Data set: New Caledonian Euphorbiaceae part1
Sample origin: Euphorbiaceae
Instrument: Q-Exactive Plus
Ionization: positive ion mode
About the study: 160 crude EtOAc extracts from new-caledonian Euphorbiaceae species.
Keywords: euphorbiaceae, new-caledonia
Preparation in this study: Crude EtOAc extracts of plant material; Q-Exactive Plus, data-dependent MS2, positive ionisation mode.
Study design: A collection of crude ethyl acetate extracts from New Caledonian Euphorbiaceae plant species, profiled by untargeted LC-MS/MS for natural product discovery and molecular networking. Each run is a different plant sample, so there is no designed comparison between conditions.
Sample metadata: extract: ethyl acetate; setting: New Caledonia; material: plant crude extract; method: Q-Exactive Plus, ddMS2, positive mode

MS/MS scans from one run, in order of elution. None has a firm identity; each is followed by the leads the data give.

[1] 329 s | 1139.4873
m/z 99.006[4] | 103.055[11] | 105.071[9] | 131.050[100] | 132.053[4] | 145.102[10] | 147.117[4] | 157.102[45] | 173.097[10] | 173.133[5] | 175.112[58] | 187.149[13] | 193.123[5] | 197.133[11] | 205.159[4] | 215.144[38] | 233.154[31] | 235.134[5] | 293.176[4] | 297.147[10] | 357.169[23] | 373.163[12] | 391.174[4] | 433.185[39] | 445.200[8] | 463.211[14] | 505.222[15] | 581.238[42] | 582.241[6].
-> Small ions: 157.102 C12H13+, 105.071 C8H9+, 103.055 C8H7+.

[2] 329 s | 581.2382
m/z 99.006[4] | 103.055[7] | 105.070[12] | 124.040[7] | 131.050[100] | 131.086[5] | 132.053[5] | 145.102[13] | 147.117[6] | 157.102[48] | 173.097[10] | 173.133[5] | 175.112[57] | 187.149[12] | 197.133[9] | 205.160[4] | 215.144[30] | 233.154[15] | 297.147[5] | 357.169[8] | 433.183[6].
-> Small ions: 157.102 C12H13+, 124.040 C6H6NO2+, 105.070 C8H9+, 103.055 C8H7+.

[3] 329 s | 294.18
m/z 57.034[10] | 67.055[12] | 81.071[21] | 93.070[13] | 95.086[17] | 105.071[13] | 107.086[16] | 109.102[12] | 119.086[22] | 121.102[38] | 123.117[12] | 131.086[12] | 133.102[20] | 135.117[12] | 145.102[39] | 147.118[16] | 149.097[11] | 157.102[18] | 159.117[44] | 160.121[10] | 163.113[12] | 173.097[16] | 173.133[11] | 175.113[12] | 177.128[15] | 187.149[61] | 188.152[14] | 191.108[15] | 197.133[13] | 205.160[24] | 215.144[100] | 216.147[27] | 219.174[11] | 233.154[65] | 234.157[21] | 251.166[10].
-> Small ions: 157.102 C12H13+, 131.086 C10H11+, 123.117 C9H15+, 119.086 C9H11+, 109.102 C8H13+, 107.086 C8H11+, 105.071 C8H9+, 95.086 C7H11+, 93.070 C7H9+, 81.071 C6H9+, 67.055 C5H7+, 57.034 C3H5O+.
